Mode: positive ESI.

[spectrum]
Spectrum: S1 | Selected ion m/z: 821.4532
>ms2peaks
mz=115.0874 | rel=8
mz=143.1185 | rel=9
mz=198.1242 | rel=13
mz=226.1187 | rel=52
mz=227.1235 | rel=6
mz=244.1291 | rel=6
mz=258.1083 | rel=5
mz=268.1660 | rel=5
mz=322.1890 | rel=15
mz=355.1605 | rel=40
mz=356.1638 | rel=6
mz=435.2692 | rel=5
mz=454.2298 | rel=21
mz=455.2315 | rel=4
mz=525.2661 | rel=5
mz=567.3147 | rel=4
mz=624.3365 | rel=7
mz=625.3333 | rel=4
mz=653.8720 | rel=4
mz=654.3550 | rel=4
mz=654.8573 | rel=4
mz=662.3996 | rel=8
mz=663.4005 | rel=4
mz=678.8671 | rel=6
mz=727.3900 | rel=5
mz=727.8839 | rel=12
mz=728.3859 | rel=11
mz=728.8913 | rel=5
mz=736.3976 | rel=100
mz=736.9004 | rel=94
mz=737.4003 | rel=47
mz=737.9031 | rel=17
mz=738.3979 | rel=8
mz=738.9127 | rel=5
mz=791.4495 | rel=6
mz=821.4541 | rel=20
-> Small ions: 143.1185 C7H15N2O+, 115.0874 C5H11N2O+. RT = 4.7 min

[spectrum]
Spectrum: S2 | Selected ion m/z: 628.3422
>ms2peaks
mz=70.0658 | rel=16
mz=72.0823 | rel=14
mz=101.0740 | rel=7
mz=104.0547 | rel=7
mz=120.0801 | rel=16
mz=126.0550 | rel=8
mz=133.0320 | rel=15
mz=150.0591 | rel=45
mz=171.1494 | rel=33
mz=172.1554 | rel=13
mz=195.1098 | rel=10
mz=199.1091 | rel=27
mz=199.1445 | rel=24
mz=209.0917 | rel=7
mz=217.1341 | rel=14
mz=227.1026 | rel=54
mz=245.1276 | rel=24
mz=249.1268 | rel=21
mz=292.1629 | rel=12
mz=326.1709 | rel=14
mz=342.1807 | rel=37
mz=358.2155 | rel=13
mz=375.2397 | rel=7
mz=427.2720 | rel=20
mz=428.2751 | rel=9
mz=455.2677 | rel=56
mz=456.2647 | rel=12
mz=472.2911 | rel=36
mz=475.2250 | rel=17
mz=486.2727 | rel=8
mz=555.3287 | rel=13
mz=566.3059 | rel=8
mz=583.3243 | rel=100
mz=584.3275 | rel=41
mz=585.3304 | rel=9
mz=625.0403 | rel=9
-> Precursor loses CH3NO to 583.3243. Small ions: 70.0658 C4H8N+. RT = 4.7 min

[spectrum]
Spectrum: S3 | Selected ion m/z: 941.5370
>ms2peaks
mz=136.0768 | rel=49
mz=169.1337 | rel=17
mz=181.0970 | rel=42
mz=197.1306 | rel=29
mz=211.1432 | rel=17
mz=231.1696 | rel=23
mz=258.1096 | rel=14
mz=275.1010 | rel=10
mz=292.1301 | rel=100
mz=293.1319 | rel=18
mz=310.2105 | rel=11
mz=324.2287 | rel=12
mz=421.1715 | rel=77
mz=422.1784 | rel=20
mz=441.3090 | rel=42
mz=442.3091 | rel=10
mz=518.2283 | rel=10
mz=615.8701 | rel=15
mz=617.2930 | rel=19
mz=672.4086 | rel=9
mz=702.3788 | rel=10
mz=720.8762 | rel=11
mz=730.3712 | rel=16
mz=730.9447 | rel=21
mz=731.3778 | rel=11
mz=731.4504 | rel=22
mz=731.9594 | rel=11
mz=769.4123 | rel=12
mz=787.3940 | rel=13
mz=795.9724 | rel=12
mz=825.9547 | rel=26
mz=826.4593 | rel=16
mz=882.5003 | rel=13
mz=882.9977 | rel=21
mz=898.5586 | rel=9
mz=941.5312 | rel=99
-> Small ions: 136.0768 C8H10NO+. RT = 4.9 min

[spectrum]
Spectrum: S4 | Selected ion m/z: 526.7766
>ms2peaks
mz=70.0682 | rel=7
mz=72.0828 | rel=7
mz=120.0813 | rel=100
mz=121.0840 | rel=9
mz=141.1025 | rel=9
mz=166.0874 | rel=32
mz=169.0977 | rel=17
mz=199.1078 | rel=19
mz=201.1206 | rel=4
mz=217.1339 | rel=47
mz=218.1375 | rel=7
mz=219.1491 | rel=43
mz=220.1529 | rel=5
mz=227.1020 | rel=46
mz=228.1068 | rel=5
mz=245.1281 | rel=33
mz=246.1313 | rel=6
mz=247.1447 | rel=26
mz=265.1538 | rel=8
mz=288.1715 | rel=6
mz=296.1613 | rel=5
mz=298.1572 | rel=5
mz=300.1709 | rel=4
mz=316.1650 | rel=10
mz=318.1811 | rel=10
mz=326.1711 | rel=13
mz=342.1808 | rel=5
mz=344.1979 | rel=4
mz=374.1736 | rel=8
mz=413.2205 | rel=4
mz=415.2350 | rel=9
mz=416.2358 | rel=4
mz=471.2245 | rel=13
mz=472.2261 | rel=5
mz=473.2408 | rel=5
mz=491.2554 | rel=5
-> Small ions: 166.0874 C9H12NO2+, 120.0813 C8H10N+. RT = 5.0 min

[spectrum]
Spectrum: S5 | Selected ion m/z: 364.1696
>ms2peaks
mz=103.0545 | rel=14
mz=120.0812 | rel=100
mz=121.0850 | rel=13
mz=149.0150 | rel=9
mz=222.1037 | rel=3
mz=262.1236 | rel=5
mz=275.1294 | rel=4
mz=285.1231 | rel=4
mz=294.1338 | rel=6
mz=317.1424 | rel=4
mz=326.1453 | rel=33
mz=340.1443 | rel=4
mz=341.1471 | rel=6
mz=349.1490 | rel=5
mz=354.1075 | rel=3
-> Small ions: 120.0812 C8H10N+, 103.0545 C8H7+. RT = 5.0 min

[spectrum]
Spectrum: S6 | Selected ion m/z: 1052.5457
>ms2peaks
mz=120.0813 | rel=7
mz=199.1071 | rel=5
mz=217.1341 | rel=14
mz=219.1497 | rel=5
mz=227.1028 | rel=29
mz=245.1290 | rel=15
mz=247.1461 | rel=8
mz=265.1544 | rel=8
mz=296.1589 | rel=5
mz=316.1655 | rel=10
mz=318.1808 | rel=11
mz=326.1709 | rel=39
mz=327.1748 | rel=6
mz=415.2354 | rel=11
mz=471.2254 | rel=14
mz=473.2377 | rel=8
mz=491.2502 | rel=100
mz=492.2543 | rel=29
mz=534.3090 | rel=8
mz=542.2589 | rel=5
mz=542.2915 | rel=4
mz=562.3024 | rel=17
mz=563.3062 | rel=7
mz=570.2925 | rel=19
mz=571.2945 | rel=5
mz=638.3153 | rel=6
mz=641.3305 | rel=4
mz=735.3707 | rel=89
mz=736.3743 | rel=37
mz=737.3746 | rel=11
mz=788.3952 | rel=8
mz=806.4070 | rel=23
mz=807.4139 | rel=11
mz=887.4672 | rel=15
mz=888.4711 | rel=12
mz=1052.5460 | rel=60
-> [M+H]+ of C55H73N9O12; a weak lead is CC(NC(=O)C(NC(=O)C(N)Cc1ccccc1)C(C)C)C(=O)N1CCCC1C(=O)NC(Cc1ccccc1)C(=O)N1CCCC1C(=O)NC(CCC(=O)O)C(=O)NC(C(=O)NC(Cc1ccccc1)C(=O)O)C(C)C or something close to it. Class: Carboxylic acids and derivatives. (p = 0.67). RT = 5.0 min.
Candidates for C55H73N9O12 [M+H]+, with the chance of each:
- CC(NC(=O)C(NC(=O)C(N)Cc1ccccc1)C(C)C)C(=O)N1CCCC1C(=O)NC(Cc1ccccc1)C(=O)N1CCCC1C(=O)NC(CCC(=O)O)C(=O)NC(C(=O)NC(Cc1ccccc1)C(=O)O)C(C)C, p=0.67
- none of these, p=0.33
Peak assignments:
- m/z 1052.5460 C55H74N9O12+ (precursor)
- m/z 247.1461 C14H19N2O2+
- m/z 245.1290 C14H17N2O2+
- m/z 227.1028 C10H15N2O4+
- m/z 219.1497 C13H19N2O+
- m/z 217.1341 C13H17N2O+
- m/z 120.0813 C8H10N+

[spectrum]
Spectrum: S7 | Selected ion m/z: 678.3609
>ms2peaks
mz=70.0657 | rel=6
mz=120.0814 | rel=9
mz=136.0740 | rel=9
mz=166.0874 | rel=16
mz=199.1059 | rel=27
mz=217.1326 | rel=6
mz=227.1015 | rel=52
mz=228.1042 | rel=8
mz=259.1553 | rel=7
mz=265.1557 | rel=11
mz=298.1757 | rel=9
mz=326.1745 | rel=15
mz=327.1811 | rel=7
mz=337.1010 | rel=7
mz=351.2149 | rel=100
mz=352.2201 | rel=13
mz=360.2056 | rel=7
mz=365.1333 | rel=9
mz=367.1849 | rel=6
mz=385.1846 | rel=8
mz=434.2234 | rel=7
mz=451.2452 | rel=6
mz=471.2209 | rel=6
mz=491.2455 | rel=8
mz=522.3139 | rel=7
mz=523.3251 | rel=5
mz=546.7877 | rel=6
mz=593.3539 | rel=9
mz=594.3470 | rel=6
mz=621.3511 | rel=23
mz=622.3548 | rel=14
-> Small ions: 166.0874 C9H12NO2+, 120.0814 C8H10N+, 70.0657 C4H8N+. RT = 5.0 min

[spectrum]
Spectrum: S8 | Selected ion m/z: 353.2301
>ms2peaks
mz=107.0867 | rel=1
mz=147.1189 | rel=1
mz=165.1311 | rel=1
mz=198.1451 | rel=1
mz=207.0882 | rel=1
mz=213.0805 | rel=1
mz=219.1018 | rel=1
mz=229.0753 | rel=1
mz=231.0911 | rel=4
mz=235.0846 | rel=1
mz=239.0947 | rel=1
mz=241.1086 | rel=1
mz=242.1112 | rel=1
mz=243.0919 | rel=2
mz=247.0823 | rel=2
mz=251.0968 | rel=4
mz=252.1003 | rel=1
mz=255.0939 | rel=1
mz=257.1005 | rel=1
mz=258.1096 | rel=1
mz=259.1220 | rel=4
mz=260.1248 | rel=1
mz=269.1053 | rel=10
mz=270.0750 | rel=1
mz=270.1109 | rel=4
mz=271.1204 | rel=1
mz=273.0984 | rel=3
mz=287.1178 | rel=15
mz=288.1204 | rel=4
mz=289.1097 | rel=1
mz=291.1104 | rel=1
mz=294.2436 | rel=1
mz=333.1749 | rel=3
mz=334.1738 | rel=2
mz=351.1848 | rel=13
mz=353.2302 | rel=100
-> Best ion formula, uncertain: C18H34NaO5+. A better scan would help confirm this. RT = 5.2 min

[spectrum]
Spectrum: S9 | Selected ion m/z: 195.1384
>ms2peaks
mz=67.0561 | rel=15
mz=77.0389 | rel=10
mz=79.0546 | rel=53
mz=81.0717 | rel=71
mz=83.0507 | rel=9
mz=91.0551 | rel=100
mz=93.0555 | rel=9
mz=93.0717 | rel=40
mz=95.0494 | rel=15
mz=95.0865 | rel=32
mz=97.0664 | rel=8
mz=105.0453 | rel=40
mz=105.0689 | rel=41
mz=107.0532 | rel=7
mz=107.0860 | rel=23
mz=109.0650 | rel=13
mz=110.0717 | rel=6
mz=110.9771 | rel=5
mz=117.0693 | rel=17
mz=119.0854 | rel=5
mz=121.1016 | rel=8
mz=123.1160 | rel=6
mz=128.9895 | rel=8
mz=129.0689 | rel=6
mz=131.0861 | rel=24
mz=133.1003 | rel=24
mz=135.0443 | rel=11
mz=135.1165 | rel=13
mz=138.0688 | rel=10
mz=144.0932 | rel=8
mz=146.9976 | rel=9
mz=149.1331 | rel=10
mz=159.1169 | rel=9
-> The ion is C12H19O2+. A better scan would help confirm this. (p = 0.97). RT = 5.2 min.
Peak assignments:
- m/z 159.1169 C12H15+
- m/z 149.1331 C11H17+
- m/z 135.1165 C10H15+
- m/z 131.0861 C10H11+
- m/z 121.1016 C9H13+
- m/z 119.0854 C9H11+
- m/z 117.0693 C9H9+
- m/z 109.0650 C7H9O+
- m/z 107.0860 C8H11+
- m/z 95.0865 C7H11+
- m/z 95.0494 C6H7O+
- m/z 91.0551 C7H7+
- m/z 79.0546 C6H7+
- m/z 77.0389 C6H5+

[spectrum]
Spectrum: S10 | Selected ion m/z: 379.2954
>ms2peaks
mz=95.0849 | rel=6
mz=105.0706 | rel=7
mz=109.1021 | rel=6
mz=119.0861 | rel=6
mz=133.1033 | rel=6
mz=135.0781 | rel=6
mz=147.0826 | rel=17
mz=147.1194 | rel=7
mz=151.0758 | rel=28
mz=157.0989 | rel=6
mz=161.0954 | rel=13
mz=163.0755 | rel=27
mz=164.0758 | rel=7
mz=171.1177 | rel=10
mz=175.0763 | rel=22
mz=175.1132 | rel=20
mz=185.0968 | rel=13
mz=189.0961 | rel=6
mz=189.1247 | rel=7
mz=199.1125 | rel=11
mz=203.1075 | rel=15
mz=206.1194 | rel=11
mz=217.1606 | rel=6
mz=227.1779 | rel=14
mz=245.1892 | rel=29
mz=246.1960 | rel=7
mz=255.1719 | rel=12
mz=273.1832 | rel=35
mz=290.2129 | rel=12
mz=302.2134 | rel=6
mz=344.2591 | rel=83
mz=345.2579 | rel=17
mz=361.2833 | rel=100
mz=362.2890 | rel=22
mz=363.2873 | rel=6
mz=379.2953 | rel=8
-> C22H39N2O3+; most likely C22H38N2O3 as [M+H]+. No structure assigned. RT = 5.3 min

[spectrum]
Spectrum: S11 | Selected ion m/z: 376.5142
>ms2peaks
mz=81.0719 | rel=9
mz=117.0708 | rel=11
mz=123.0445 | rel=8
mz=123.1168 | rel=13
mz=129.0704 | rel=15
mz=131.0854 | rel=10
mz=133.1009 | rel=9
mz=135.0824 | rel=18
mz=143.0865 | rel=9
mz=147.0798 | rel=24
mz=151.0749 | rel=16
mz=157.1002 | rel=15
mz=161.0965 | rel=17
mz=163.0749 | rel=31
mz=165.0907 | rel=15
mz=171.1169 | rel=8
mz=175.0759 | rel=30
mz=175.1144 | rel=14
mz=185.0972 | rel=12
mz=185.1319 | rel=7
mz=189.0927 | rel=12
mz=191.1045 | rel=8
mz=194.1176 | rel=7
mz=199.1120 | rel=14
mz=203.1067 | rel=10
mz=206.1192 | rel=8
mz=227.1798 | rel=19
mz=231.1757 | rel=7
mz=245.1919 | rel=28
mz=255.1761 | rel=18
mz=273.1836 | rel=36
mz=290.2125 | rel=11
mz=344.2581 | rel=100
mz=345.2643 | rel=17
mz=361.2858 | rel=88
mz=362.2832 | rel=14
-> Small ions: 171.1169 C13H15+, 143.0865 C11H11+, 133.1009 C10H13+, 131.0854 C10H11+, 129.0704 C10H9+, 123.1168 C9H15+, 123.0445 C7H7O2+, 117.0708 C9H9+. RT = 5.3 min

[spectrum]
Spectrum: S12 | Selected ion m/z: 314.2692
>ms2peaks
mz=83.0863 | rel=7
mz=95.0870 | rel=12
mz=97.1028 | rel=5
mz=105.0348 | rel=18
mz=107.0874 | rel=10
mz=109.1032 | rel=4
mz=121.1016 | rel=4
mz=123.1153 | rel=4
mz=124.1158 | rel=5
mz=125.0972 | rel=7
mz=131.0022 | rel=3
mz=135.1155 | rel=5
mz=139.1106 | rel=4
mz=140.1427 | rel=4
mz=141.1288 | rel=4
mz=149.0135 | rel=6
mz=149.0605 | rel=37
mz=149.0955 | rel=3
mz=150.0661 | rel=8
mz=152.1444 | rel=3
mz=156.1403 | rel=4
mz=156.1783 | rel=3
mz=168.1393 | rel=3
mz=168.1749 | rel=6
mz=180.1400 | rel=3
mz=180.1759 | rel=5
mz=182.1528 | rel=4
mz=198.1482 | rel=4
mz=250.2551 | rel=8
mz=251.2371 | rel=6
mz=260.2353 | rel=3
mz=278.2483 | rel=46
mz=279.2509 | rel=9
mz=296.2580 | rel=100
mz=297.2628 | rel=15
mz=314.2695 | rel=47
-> C18H36NO3+; most likely C18H35NO3 as [M+H]+. No structure assigned. (p = 0.82). RT = 5.4 min.
Peak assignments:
- m/z 314.2695 C18H36NO3+ (precursor)
- m/z 296.2580 C18H34NO2+
- m/z 278.2483 C18H32NO+
- m/z 251.2371 C17H31O+
- m/z 180.1759 C12H22N+
- m/z 168.1749 C11H22N+
- m/z 125.0972 C8H13O+
- m/z 121.1016 C9H13+
- m/z 105.0348 C7H5O+
- m/z 83.0863 C6H11+

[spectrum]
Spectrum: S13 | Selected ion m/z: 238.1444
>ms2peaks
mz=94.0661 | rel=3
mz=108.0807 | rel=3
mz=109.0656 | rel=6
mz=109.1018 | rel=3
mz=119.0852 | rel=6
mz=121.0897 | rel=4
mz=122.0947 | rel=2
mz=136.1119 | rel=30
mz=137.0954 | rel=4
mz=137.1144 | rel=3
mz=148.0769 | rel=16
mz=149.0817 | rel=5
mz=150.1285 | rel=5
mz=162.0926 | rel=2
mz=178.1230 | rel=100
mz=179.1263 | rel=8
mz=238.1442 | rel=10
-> C13H20NO3+; most likely C13H19NO3 as [M+H]+. No structure assigned. (p = 0.88). RT = 5.4 min.
Peak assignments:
- m/z 238.1442 C13H20NO3+ (precursor)
- m/z 178.1230 C11H16NO+
- m/z 150.1285 C10H16N+
- m/z 148.0769 C9H10NO+
- m/z 136.1119 C9H14N+
- m/z 119.0852 C9H11+
- m/z 109.0656 C7H9O+

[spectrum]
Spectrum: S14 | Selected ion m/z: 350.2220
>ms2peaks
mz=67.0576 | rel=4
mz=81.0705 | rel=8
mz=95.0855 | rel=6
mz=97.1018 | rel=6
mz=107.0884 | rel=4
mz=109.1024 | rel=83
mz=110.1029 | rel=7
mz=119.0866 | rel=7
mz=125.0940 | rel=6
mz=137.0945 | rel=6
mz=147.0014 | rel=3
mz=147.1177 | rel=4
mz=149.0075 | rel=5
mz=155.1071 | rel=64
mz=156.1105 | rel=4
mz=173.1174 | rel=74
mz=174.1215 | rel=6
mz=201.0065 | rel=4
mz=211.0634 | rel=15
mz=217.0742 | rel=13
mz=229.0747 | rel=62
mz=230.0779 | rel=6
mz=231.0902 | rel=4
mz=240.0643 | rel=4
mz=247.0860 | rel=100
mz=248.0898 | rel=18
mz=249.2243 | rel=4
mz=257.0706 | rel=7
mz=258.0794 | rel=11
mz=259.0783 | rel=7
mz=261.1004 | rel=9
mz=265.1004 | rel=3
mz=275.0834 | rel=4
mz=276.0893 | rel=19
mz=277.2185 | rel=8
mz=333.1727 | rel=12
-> Small ions: 155.1071 C9H15O2+, 119.0866 C9H11+, 109.1024 C8H13+, 97.1018 C7H13+, 95.0855 C7H11+, 81.0705 C6H9+. RT = 5.6 min

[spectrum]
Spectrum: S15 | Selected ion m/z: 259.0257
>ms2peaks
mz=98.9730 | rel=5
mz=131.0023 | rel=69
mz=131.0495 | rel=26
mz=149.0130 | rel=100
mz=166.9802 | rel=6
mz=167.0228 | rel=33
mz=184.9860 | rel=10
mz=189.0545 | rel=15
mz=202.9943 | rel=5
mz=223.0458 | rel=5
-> Reads as metal adduct ion. (p = 0.82). RT = 5.6 min

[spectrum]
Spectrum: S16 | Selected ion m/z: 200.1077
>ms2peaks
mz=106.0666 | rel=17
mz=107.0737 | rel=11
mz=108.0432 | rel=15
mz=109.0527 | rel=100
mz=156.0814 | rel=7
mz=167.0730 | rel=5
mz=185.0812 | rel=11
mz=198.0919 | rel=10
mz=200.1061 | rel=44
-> [M+H]+ of C13H13NO; a weak lead is 3-(4-methylanilino)phenol, Cc1ccc(Nc2cccc(O)c2)cc1 or something close to it. Class: Benzene and substituted derivatives. (p = 0.50). RT = 5.6 min.
Peak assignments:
- m/z 200.1061 C13H14NO+ (precursor)
- m/z 156.0814 C11H10N+
- m/z 109.0527 C6H7NO+•
- m/z 107.0737 C7H9N+•

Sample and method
Source given for the study: food metagenome
Acquired on: maXis
Study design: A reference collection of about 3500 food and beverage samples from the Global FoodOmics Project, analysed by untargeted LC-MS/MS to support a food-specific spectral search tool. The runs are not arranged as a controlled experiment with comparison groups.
Material: food and beverage
Method: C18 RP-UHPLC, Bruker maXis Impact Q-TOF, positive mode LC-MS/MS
Extract: ethanol
Data set: Global Foodomics dataset 3500
Repository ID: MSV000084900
